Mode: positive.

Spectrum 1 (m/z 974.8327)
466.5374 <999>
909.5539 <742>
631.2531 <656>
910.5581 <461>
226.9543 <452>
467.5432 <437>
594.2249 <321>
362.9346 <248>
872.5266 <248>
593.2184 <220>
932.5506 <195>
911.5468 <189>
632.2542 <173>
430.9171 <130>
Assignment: Tentative composition C58H113NNaO8+. Another ion of the same compound would help confirm this. Much of the strong signal is not assigned to this ion. Retention 12.2 min.

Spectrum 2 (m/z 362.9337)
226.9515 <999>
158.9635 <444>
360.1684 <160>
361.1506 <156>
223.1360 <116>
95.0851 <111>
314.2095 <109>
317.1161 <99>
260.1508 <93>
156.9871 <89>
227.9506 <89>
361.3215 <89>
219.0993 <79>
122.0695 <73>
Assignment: Likely inorganic or metal-containing ion. This scan alone may not settle the call. Confidence 0.65. Retention 11.3 min.

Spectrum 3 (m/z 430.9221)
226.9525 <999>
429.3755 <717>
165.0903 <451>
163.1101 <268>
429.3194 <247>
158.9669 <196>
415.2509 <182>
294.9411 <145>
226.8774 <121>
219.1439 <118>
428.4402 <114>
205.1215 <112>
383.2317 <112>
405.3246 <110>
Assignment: Likely inorganic or metal-containing ion. This scan alone may not settle the call. Confidence 0.66. Retention 11.4 min.

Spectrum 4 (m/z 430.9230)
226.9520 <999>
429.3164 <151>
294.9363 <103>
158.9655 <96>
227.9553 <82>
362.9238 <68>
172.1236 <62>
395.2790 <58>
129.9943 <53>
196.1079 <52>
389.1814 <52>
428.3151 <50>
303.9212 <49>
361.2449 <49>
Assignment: Likely inorganic or metal-containing ion. Confidence 0.80. Retention 11.8 min.

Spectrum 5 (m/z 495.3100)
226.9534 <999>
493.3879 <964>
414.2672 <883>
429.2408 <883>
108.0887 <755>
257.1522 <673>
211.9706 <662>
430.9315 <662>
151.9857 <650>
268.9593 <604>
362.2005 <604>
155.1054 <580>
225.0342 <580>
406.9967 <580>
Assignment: Tentative composition C29H44NaO5+. Another ion of the same compound would help confirm this. Retention 10.1 min.

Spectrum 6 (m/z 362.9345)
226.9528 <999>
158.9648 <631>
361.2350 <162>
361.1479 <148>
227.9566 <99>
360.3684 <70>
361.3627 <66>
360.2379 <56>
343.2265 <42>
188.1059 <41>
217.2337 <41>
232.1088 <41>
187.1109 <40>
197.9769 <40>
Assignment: Likely inorganic or metal-containing ion. Confidence 0.80. Retention 11.8 min.

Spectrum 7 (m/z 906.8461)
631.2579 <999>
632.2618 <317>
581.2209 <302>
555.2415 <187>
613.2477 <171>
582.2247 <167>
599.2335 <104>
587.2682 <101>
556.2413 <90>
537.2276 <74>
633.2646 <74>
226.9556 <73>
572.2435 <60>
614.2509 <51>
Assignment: Tentative composition C57H112NO6+. This scan alone may not settle the call. Much of the strong signal is not assigned to this ion. Retention 12.2 min.

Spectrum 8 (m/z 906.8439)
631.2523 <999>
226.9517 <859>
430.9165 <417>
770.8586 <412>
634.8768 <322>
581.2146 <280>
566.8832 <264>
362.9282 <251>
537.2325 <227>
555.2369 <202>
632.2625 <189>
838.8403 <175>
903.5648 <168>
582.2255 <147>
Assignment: Tentative composition C57H112NO6+. This scan alone may not settle the call. Much of the strong signal is not assigned to this ion. Retention 12.5 min.

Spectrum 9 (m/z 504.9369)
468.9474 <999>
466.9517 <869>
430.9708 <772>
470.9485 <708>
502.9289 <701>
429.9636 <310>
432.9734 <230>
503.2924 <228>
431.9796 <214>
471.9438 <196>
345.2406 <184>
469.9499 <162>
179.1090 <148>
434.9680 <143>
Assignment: Likely inorganic or metal-containing ion. Confidence 0.80. Retention 7.4 min.

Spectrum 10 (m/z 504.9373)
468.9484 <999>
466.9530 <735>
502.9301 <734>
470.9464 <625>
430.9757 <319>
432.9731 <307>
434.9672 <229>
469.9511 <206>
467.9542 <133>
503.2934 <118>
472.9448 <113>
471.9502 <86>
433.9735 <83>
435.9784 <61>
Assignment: Likely inorganic or metal-containing ion. Confidence 0.80. Retention 7.4 min.

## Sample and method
Species: Cyanobacteria
Mass spectrometer: maXis
Preparation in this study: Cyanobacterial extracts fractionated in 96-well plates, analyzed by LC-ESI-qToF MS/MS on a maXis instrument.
This injection: method: LC-ESI-qToF MS/MS, maXis
Dataset: Cyanobacteria
